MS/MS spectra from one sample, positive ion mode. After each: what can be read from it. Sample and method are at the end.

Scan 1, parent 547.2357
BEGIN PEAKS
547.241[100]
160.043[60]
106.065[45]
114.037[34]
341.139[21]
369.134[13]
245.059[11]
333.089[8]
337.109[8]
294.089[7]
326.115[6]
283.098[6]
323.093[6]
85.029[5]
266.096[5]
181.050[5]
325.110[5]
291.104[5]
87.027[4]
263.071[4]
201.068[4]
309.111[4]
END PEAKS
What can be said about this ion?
By mass alone: 106.065 C7H8N+, 85.029 C4H5O2+. Elutes at 547 s.

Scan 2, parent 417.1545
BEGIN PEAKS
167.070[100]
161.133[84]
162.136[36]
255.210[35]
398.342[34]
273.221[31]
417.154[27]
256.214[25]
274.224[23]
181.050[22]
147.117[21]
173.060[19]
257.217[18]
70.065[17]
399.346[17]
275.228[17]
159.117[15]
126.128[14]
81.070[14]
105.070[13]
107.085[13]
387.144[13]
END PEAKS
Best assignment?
Neutral losses: CH2O to 387.144. By mass alone: 161.133 C12H17+, 159.117 C12H15+, 147.117 C11H15+, 126.128 C8H16N+, 107.085 C8H11+, 105.070 C8H9+, 81.070 C6H9+, 70.065 C4H8N+. Often a marker: 70.065 (proline immonium); isomers are possible. Elutes at 546 s.

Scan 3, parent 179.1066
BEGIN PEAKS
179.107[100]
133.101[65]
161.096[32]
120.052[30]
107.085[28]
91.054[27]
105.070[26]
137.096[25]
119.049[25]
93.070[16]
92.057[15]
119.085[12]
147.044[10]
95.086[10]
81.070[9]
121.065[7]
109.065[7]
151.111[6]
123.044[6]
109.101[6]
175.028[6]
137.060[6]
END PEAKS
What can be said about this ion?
Likely formula C11H14O2 ([M+H]+, ion C11H15O2+). Elutes at 545 s.
Assigned peaks: 81.070 C6H9+; 91.054 C7H7+; 93.070 C7H9+; 95.086 C7H11+; 105.070 C8H9+; 107.085 C8H11+; 109.065 C7H9O+; 109.101 C8H13+; 119.049 C8H7O+; 119.085 C9H11+; 121.065 C8H9O+; 123.044 C7H7O2+; 133.101 C10H13+; 137.060 C8H9O2+; 137.096 C9H13O+; 151.111 C10H15O+; 161.096 C11H13O+; 179.107 precursor
Candidates, with the chance of each: Loliolide, CC1(C)CC(O)CC2(C)OC(=O)C=C12 as [M+H-H2O]+ 0.19; 4a,7-dimethyl-6,8a-dihydro-5H-chromen-2-one, CC1=CC2OC(=O)C=CC2(C)CC1 as [M+H]+ 0.04; something else 0.77

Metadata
Source: Solanum lycopersicum
MS platform: Q Exactive
Preparation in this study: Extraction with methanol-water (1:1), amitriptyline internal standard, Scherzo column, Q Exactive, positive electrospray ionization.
Run details: method: Scherzo column, positive ESI, Q Exactive; time: 2 days post planting; extract: methanol-water (1:1); material: Seedling
Project: Tomato Endophyte Positive Mode
MassIVE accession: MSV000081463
